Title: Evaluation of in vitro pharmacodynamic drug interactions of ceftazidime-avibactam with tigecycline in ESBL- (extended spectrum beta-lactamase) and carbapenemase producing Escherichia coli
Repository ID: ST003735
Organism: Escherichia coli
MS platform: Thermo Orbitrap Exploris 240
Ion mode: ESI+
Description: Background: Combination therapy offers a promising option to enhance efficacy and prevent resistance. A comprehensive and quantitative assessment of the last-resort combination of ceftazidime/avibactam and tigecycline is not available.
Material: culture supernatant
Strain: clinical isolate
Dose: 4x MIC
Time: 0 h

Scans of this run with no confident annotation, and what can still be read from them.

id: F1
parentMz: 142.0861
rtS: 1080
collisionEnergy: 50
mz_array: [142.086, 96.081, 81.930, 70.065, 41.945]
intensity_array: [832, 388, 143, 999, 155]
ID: Ion C7H12NO2+, likely [M+H]+ of C7H11NO2; structure open.
Assigned peaks: m/z 70.065 C4H8N+; m/z 96.081 C6H10N+; m/z 142.086 precursor

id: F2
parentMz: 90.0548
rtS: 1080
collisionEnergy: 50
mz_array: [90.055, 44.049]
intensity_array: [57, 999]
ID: Tentatively Alanine, CC(N)C(=O)O (C3H7NO2, [M+H]+).
Assigned peaks: m/z 44.049 C2H6N+; m/z 90.055 precursor
Chance of each structure for C3H7NO2 [M+H]+: Alanine, CC(N)C(=O)O, p=51%; Sarcosine, CNCC(=O)O, p=13%; something else, p=36%

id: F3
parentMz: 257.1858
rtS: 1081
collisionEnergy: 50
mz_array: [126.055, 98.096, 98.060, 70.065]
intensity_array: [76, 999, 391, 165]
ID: Best ion formula, uncertain: C13H25N2O3+. The spectrum may be mixed.
Assigned peaks: m/z 70.065 C4H8N+; m/z 98.060 C5H8NO+; m/z 98.096 C6H12N+; m/z 126.055 C6H8NO2+
